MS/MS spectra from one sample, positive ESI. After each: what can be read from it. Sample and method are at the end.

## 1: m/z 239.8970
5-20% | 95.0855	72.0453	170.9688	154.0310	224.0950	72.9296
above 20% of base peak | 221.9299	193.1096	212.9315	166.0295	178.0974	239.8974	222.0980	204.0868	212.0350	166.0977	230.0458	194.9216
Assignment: No confident formula. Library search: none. The spectrum may be mixed. RT = 1.2 min Energy setting: 40.

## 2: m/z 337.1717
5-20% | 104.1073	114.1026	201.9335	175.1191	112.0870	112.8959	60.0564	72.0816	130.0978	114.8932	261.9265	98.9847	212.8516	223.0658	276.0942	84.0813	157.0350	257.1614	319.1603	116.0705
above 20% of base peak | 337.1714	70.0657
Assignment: Best ion formula, uncertain: C12H25N4O7+. Likely class: Carboxylic acids and derivatives. RT = 1.3 min Energy setting: 40.
Ranked candidates for C12H24N4O7 [M+H]+: NC(N)=NCCCC(NCC(=O)C(O)C(O)C(O)CO)C(=O)O 0.15 | N2-Fructopyranosylarginine, N=C(N)NCCCC(NCC1(O)OCC(O)C(O)C1O)C(=O)O 0.15 | NC(N)=NCCCC(N)C(=O)OCC1OC(O)C(O)C(O)C1O 0.11 | NC(N)=NCCCC(NC1OC(CO)C(O)C(O)C1O)C(=O)O 0.03 | NC(N)=NCCCC(NC1(CO)OC(CO)C(O)C1O)C(=O)O 0.03 | other 0.53
Assigned peaks: m/z 70.0657 C4H8N+ | m/z 72.0816 C4H10N+ | m/z 84.0813 C5H10N+ | m/z 104.1073 C5H14NO+ | m/z 112.0870 C5H10N3+ | m/z 114.1026 C5H12N3+ | m/z 116.0705 C5H10NO2+ | m/z 130.0978 C5H12N3O+ | m/z 157.0350 C3H9O7+ (loss of C9H16N4) | m/z 175.1191 C6H15N4O2+ (loss of C6H10O5) | m/z 257.1614 C11H21N4O3+ (loss of CH4O4) | m/z 337.1714 C12H25N4O7+ (precursor)

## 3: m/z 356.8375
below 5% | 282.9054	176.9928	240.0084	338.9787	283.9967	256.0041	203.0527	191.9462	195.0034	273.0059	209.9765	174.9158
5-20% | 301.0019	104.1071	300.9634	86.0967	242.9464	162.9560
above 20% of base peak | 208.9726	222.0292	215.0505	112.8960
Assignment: Reads as inorganic or metal-containing ion. RT = 1.3 min Energy setting: 40.

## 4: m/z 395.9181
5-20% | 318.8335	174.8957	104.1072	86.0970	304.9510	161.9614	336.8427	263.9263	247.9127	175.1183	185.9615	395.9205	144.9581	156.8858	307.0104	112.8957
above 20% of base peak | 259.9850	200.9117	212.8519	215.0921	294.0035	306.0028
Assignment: Reads as inorganic or metal-containing ion. RT = 1.3 min Energy setting: 40.

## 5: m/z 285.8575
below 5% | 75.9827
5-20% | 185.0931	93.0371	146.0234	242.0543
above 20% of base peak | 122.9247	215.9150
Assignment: Reads as inorganic or metal-containing ion. RT = 1.2 min Energy setting: 40.

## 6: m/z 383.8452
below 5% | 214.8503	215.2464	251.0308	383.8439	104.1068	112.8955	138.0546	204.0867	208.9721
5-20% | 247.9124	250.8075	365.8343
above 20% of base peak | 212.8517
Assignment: Reads as inorganic or metal-containing ion. RT = 1.3 min Energy setting: 40.

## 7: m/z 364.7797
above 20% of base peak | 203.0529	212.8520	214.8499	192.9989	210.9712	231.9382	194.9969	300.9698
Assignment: Reads as inorganic or metal-containing ion. RT = 1.3 min Energy setting: 40.

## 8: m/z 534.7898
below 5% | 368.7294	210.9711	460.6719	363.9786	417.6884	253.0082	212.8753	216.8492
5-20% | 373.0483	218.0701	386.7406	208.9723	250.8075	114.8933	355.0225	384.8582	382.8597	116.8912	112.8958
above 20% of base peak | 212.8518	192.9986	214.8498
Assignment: Reads as inorganic or metal-containing ion. RT = 1.3 min Energy setting: 40.

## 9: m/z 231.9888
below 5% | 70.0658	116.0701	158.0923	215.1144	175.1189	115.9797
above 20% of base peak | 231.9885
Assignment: No confident formula. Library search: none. RT = 1.2 min Energy setting: 40.

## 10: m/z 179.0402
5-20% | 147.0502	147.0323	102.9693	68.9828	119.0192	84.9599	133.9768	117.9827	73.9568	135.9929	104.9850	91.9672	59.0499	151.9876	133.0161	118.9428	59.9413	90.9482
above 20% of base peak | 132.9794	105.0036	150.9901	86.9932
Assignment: No confident formula. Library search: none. The spectrum may be mixed. RT = 1.2 min Energy setting: 40.

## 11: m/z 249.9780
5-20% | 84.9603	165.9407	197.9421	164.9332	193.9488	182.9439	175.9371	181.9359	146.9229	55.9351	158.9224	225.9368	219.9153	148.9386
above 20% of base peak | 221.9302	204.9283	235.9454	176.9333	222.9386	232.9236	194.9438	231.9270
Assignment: Reads as inorganic or metal-containing ion. The spectrum may be mixed. RT = 1.2 min Energy setting: 40.

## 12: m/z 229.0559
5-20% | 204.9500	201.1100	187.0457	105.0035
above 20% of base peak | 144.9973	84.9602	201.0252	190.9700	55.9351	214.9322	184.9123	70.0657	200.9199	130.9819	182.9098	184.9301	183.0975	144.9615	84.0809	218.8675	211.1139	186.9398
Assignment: Precursor loses C2H4 to 201.0252. No confident formula. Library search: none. The spectrum may be mixed. RT = 1.2 min Energy setting: 40.

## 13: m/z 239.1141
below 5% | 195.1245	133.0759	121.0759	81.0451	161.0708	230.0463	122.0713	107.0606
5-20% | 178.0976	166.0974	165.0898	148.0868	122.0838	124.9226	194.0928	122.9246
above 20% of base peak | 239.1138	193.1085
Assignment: Ion C10H15N4O3+, likely [M+H]+ of C10H14N4O3; structure open. Likely class: Carboxylic acids and derivatives. The spectrum may be mixed. RT = 1.2 min Energy setting: 40.
Assigned peaks: m/z 81.0451 C4H5N2+ (loss of C6H10N2O3) | m/z 121.0759 C7H9N2+ (loss of C3H6N2O3) | m/z 122.0838 C7H10N2+• | m/z 133.0759 C8H9N2+ (loss of C2H6N2O3) | m/z 148.0868 C8H10N3+ (loss of C2H5NO3) | m/z 161.0708 C9H9N2O+ (loss of CH6N2O2) | m/z 165.0898 C8H11N3O+• | m/z 166.0974 C8H12N3O+ (loss of C2H3NO2) | m/z 178.0976 C9H12N3O+ (loss of CH3NO2) | m/z 193.1085 C9H13N4O+ (loss of CH2O2) | m/z 194.0928 C9H12N3O2+ (loss of CH3NO) | m/z 195.1245 C9H15N4O+ (loss of CO2) | m/z 239.1138 C10H15N4O3+ (precursor)

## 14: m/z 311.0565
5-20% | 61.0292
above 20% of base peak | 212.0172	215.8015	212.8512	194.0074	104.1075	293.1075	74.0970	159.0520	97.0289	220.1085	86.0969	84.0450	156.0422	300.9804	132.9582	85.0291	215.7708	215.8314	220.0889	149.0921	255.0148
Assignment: By mass alone: 104.1075 C5H14NO+, 97.0289 C5H5O2+, 86.0969 C5H12N+, 85.0291 C4H5O2+, 84.0450 C4H6NO+, 74.0970 C4H12N+, 61.0292 C2H5O2+. Possible markers: 104.1075 (choline), 86.0969 (leucine or isoleucine immonium), 84.0450 (glutamate or glutamine fragment). No confident formula. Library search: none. RT = 1.3 min Energy setting: 40.

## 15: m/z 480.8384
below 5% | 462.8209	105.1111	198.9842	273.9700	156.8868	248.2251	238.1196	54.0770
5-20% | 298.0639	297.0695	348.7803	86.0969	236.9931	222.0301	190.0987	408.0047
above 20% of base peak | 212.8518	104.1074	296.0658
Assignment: By mass alone: 104.1074 C5H14NO+, 86.0969 C5H12N+. Possible markers: 104.1074 (choline). No confident formula. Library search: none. RT = 1.3 min Energy setting: 40.

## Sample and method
Source: Triticum aestivum
Instrument: Thermo Q Exactive HF-X Orbitrap
Material: grain
Method: positive polarity, C18
Extract: 80% methanol
Strain: Zhoumai 22
Run details: cultivar: ZM22; sample source: wheat grains
Dataset: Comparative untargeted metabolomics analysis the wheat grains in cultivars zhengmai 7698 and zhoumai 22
